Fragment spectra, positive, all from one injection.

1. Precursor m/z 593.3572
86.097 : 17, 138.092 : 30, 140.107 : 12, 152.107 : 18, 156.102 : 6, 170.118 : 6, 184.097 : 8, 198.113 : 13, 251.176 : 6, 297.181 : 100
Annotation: The ion at 297.181 would be the monomer if this is a proton-bound dimer. Small ions: 138.092 C8H12NO+, 86.097 C5H12N+. Possible markers: 86.097 (leucine or isoleucine immonium). No formula scored well. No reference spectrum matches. RT 4.9 min.

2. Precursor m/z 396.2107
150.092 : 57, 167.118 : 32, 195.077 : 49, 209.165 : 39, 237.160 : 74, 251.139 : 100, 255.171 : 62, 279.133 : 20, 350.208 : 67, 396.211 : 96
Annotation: Small ions: 150.092 C9H12NO+. No formula scored well. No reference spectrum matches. RT 4.9 min.

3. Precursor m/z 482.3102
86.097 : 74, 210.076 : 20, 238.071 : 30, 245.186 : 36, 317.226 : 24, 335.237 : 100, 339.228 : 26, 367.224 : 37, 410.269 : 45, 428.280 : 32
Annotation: Mass differences fit 3 H2O to 428.280. Small ions: 86.097 C5H12N+. Possible markers: 86.097 (leucine or isoleucine immonium). No formula scored well. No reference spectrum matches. RT 4.9 min.

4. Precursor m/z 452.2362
235.142 : 8 C11H20N2NaO2+, 251.137 : 19 C11H20N2NaO3+, 265.153 : 26 C12H22N2NaO3+, 291.132 : 8 C13H20N2NaO4+, 293.148 : 9 C13H22N2NaO4+, 309.142 : 8 C13H22N2NaO5+, 309.179 : 10 C14H26N2NaO4+, 353.169 : 8 C15H26N2NaO6+ (loss of C5H9NO), 408.211 : 21 C18H31N3NaO6+ (loss of C2H4O), 452.236 : 100 precursor
Annotation: Ion C20H35N3NaO7+, likely [M+Na]+ of C20H35N3O7; structure open. Another ion of the same compound would help confirm this. Confidence 0.76. RT 4.9 min.

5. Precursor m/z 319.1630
86.097 : 22 C5H12N+, 172.134 : 39 C9H18NO2+, 173.060 : 30 C11H9O2+, 178.098 : 70, 206.094 : 69, 231.124 : 22 C12H18NNaO2+•, 260.126 : 16 C13H19NNaO3+ (loss of C2H5NO), 273.171 : 100, 275.187 : 67, 277.130 : 50 C13H20NNaO4+•
Annotation: Composition C15H24N2NaO4+; not identified further. Another ion of the same compound would help confirm this. Confidence 0.97. RT 4.9 min.

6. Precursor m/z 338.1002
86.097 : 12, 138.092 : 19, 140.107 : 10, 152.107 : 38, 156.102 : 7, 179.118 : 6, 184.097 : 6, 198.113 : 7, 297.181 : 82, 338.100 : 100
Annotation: Composition C17H17NNaO5+; not identified further. Another ion of the same compound would help confirm this. RT 5.0 min.

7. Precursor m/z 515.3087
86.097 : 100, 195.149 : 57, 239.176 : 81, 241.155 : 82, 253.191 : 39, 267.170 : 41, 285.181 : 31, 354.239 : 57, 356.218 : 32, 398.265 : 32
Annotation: Small ions: 86.097 C5H12N+. Possible markers: 86.097 (leucine or isoleucine immonium). Tentative formulas, best first: C24H43N4O8+ 0.11. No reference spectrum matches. RT 5.0 min.

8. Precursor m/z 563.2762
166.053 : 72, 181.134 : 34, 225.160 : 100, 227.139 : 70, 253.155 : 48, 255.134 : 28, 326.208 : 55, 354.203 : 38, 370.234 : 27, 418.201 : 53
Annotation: Tentative formulas, best first: C32H39N2O7+ 0.20. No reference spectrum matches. RT 5.0 min.

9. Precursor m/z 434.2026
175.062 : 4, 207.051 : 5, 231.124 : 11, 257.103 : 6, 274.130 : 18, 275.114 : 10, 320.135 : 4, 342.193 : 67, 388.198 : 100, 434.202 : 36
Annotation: Mass differences fit CH2O2 to 388.198, C8H13NO5 to 231.124. No formula scored well. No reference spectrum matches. RT 5.0 min.

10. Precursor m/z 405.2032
86.097 : 17 C5H12N+, 107.050 : 14 C7H7O+, 131.049 : 19 C9H7O+, 200.108 : 15 C13H14NO+, 228.102 : 24 C14H14NO2+, 246.113 : 100 C14H16NO3+, 260.129 : 16 C15H18NO3+, 274.108 : 93 C15H16NO4+, 387.192 : 62 C21H27N2O5+ (loss of H2O), 405.207 : 14 precursor
Annotation: Ion formula probably C21H29N2O6+. Confidence 0.60. RT 5.0 min.

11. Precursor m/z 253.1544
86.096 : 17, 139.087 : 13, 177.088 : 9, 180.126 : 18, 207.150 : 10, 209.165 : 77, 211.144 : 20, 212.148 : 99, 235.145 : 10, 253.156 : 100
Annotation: Mass differences fit C2H2O to 211.144, CO2 to 209.165. Small ions: 86.096 C5H12N+. Possible markers: 86.096 (leucine or isoleucine immonium). No formula scored well. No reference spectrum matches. RT 5.0 min.

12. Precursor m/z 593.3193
195.149 : 53 C11H19N2O+, 225.160 : 74 C12H21N2O2+, 239.176 : 52 C13H23N2O2+, 241.155 : 100 C12H21N2O3+, 267.170 : 32 C14H23N2O3+, 269.150 : 43 C13H21N2O4+, 285.181 : 38 C14H25N2O4+, 340.223 : 67 C17H30N3O4+, 368.218 : 38 C18H30N3O5+, 384.250 : 33 C19H34N3O5+
Annotation: Ion formula probably C29H45N4O9+. This scan alone may not settle the call. Confidence 0.74. RT 5.1 min.

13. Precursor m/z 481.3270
227.143 : 21 C16H19O+, 235.148 : 15 C18H19+, 253.159 : 17 C18H21O+, 317.227 : 41 C24H29+, 335.237 : 100 C24H31O+, 353.248 : 28 C24H33O2+, 410.269 : 40 C26H36NO3+ (loss of H9NO3), 428.280 : 56 C26H38NO4+ (loss of 2 H2O + NH3), 446.290 : 93 C26H40NO5+ (loss of H2O + NH3), 464.301 : 35 C26H42NO6+ (loss of NH3)
Annotation: [M+NH4]+ of C26H41NO6; best candidate, uncertain: 7-oxo-glycodeoxycholate, CC(CCC(=O)NCC(=O)O)C1CCC2C3C(=O)CC4CC(O)CCC4(C)C3CC(O)C12C. Class: Steroids and steroid derivatives. Confidence 0.61. RT 5.1 min.
Ranked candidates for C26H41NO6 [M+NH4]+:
- 0.61 7-oxo-glycodeoxycholate, CC(CCC(=O)NCC(=O)O)C1CCC2C3C(=O)CC4CC(O)CCC4(C)C3CC(O)C12C
- 0.39 none of these

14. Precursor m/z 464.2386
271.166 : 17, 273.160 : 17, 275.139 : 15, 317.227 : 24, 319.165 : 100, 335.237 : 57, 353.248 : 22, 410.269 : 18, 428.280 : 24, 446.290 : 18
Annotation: No formula scored well. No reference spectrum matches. RT 5.1 min.

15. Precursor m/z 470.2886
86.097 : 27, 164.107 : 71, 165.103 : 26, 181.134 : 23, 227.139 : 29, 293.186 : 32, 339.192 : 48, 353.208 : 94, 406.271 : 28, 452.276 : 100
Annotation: Small ions: 165.103 C9H13N2O+, 164.107 C10H14NO+, 86.097 C5H12N+. Possible markers: 86.097 (leucine or isoleucine immonium). Tentative formulas, best first: C23H40N3O7+ 0.14. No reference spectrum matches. RT 5.1 min.

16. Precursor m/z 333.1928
147.092 : 3, 174.103 : 15 C10H12N3+, 192.113 : 44 C10H14N3O+, 201.113 : 3, 219.124 : 12 C11H15N4O+, 220.108 : 42 C11H14N3O2+, 269.176 : 8 C16H21N4+ (loss of CH2O2 + H2O), 287.187 : 85 C16H23N4O+ (loss of CH2O2), 289.202 : 6 C16H25N4O+ (loss of CO2), 333.192 : 100 precursor
Annotation: Ion C17H25N4O3+, likely [M+H]+ of C17H24N4O3; structure open. Class: Carboxylic acids and derivatives. Confidence 0.88. RT 5.1 min.

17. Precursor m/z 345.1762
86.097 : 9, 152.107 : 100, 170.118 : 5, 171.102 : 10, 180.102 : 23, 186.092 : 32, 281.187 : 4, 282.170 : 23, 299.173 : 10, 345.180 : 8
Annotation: Small ions: 86.097 C5H12N+. Tentative formulas, best first: C14H25N4O6+ 0.21. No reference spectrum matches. RT 5.2 min.

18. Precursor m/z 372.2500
86.097 : 5 C5H12N+, 126.092 : 7 C7H12NO+, 158.118 : 7 C8H16NO2+, 169.134 : 11 C9H17N2O+, 211.181 : 5 C12H23N2O+, 213.160 : 5 C11H21N2O2+, 239.176 : 19 C13H23N2O2+, 241.155 : 6 C12H21N2O3+, 285.181 : 100 C14H25N2O4+ (loss of C4H9NO), 372.249 : 9 precursor
Annotation: Ion formula probably C18H34N3O5+. This scan alone may not settle the call. Confidence 0.81. RT 5.2 min.

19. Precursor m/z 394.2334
86.097 : 7 C5H12N+, 187.123 : 5 C12H15N2+, 193.132 : 21 C9H18N2NaO+, 203.118 : 6 C12H15N2O+, 219.147 : 9 C11H20N2NaO+, 235.143 : 6 C11H20N2NaO2+, 237.121 : 22 C10H18N2NaO3+, 281.147 : 18 C12H22N2NaO4+, 350.206 : 39 C16H29N3NaO4+ (loss of C2H4O), 394.232 : 100 precursor
Annotation: Ion formula probably C18H33N3NaO5+. Confidence 0.72. RT 5.2 min.

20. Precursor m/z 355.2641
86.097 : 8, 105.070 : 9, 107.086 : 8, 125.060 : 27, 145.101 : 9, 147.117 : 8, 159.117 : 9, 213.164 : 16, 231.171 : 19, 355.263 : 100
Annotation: Small ions: 159.117 C12H15+, 147.117 C11H15+, 145.101 C11H13+, 125.060 C7H9O2+, 107.086 C8H11+, 105.070 C8H9+, 86.097 C5H12N+. Possible markers: 86.097 (leucine or isoleucine immonium). No formula scored well. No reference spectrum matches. RT 5.2 min.

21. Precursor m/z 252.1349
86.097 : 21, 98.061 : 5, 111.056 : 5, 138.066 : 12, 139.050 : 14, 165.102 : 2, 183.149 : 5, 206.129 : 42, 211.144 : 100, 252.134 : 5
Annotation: Ion formula probably C12H18N3O3+. Some main peaks are unassigned, so the spectrum may be mixed. RT 5.2 min.

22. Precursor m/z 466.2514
235.142 : 9 C11H20N2NaO2+, 249.158 : 8 C12H22N2NaO2+, 265.152 : 27 C12H22N2NaO3+, 279.168 : 18 C13H24N2NaO3+, 291.132 : 8 C13H20N2NaO4+, 307.163 : 10 C14H24N2NaO4+, 309.179 : 9 C14H26N2NaO4+, 353.169 : 9 C15H26N2NaO6+, 422.226 : 21 C19H33N3NaO6+ (loss of C2H4O), 466.252 : 100 precursor
Annotation: Ion C21H37N3NaO7+, likely [M+Na]+ of C21H37N3O7; structure open. Confidence 0.81. RT 5.2 min.

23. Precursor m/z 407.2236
86.097 : 5 C5H12N+, 120.081 : 5 C8H10N+, 163.073 : 29 C6H7N6+, 177.089 : 100 C7H9N6+, 207.099 : 84 C8H11N6O+, 239.125 : 11 C8H19N2O6+, 253.141 : 15 C9H21N2O6+, 269.136 : 16 C9H21N2O7+, 283.152 : 33 C10H23N2O7+, 301.162 : 6 C11H21N6O4+
Annotation: Ion C15H31N6O7+, likely [M+H]+ of C15H30N6O7; structure open. Confidence 0.75. RT 5.2 min.
Ranked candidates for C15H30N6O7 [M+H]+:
- 0.49 COCOCN(COC)c1nc(N(CO)COC)nc(N(COC)COC)n1
- 0.51 none of these

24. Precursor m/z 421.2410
177.088 : 100 C7H9N6+, 193.120 : 2, 207.099 : 74 C8H11N6O+, 253.141 : 6 C9H21N2O6+, 283.151 : 39 C10H23N2O7+, 301.162 : 2, 329.193 : 5 C13H25N6O4+ (loss of C3H8O3)
Annotation: Likely COCOCN(COC)c1nc(N(COC)COC)nc(N(COC)COC)n1 (C16H32N6O7, [M+H]+). Class: Organonitrogen compounds. Confidence 0.76. RT 5.2 min.
Ranked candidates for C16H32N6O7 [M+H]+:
- 0.76 COCOCN(COC)c1nc(N(COC)COC)nc(N(COC)COC)n1
- 0.24 none of these

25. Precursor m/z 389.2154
177.089 : 100 C7H9N6+, 207.099 : 49 C8H11N6O+, 253.141 : 5, 283.152 : 12 C11H19N6O3+, 353.247 : 3
Annotation: Ion C15H29N6O6+, likely [M+H]+ of C15H28N6O6; structure open. Confidence 0.88. RT 5.2 min.
Ranked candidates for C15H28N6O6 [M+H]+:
- 0.10 COCN(COC)c1nc(N(COC)COC)nc(N2COC(C)OC2)n1
- 0.03 COCN(COC)c1nc(N(COC)COC)nc(N(COC)C(C)=O)n1 (in silico)
- 0.87 none of these

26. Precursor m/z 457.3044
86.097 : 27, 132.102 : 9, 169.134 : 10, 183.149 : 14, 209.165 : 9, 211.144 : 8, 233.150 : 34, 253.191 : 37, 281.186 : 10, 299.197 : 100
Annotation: Small ions: 169.134 C9H17N2O+, 86.097 C5H12N+. Possible markers: 86.097 (leucine or isoleucine immonium). Tentative formulas, best first: C27H41N2O4+ 0.27; C22H41N4O6+ 0.15. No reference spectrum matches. RT 5.2 min.

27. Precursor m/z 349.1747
86.097 : 12 C5H12N+, 120.081 : 5 C8H10N+, 174.129 : 6 C12H16N+, 190.123 : 14 C12H16NO+, 208.109 : 14, 236.085 : 16, 250.105 : 14 C11H17NNaO4+ (loss of C5H9NO), 252.121 : 8 C11H19NNaO4+ (loss of C5H7NO), 303.181 : 23, 349.173 : 100 precursor
Annotation: Ion C16H26N2NaO5+, likely [M+Na]+ of C16H26N2O5; structure open. This scan alone may not settle the call. Confidence 0.80. RT 5.2 min.

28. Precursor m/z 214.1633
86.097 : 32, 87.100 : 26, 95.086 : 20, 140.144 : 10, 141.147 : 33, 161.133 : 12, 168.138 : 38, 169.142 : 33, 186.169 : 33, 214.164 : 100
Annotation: Mass differences fit CO to 186.169, CH3NO to 169.142. Small ions: 140.144 C9H18N+, 95.086 C7H11+, 86.097 C5H12N+. Possible markers: 86.097 (leucine or isoleucine immonium). No formula scored well. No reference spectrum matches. RT 5.3 min.

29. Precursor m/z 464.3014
225.161 : 22, 227.142 : 24 C16H19O+, 271.165 : 100, 317.227 : 32 C24H29+, 319.166 : 19, 335.237 : 80 C24H31O+, 353.248 : 27 C24H33O2+, 410.270 : 26 C26H36NO3+ (loss of 3 H2O), 428.280 : 40 C26H38NO4+ (loss of 2 H2O), 446.291 : 20 C26H40NO5+ (loss of H2O)
Annotation: Composition C26H42NO6+; not identified further. Class: Steroids and steroid derivatives. Confidence 0.96. RT 5.3 min.

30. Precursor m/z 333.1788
86.097 : 7 C5H12N+, 187.076 : 10, 192.114 : 21, 220.108 : 14, 220.133 : 20 C13H18NO2+, 230.152 : 8 C13H21NNaO+, 274.142 : 17 C14H21NNaO3+ (loss of C2H5NO), 287.187 : 32, 289.203 : 9, 333.181 : 100 precursor
Annotation: Composition C16H26N2NaO4+; not identified further. Another ion of the same compound would help confirm this. Confidence 0.96. RT 5.3 min.

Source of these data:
Organism or sample type: Alteromonas
Mass spectrometer: Q Exactive
Medium: iron-supplemented medium
Genotype: wild type
Extract: PPL SPE, not acidified
Study: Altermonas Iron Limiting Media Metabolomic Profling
